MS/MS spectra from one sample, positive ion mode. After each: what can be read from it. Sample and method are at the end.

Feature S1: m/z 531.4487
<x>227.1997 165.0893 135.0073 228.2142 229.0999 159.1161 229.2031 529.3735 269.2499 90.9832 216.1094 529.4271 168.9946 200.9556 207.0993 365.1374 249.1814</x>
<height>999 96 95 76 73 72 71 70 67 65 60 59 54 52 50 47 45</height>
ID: Tentative formulas, best first: C33H59N2O3+ (42% of fragment height). Low-mass fragments fit 159.1161 C12H15+. Retention time: 730 s.

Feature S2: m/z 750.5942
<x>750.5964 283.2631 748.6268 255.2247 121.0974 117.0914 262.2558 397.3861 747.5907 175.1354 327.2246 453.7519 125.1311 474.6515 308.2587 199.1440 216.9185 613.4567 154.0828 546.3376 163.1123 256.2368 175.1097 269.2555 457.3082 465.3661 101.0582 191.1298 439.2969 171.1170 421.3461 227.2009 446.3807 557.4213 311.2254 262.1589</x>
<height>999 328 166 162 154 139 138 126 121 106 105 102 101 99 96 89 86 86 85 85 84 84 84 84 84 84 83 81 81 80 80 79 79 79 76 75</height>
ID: Low-mass fragments fit 171.1170 C13H15+, 163.1123 C11H15O+, 121.0974 C4H13N2O2+, 117.0914 C6H13O2+. Retention time: 751 s.

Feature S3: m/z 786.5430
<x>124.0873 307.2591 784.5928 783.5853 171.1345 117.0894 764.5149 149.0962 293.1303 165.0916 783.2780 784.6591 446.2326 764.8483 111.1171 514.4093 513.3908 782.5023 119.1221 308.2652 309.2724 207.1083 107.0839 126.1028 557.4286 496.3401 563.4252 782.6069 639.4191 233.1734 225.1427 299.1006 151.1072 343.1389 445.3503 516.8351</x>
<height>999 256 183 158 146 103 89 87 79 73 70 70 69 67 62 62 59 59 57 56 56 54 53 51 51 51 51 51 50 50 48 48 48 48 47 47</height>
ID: Low-mass fragments fit 165.0916 C10H13O2+, 149.0962 C10H13O+, 111.1171 C8H15+. Retention time: 754 s.

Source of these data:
Species: Homo sapiens
Mass spectrometer: maXis
Study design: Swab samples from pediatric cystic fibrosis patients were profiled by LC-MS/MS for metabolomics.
Method: maXis LC-MS/MS
Clinical group: pediatric cystic fibrosis
Data set: Pediatric CF samples
Tags: Cystic fibrosis, pediatric
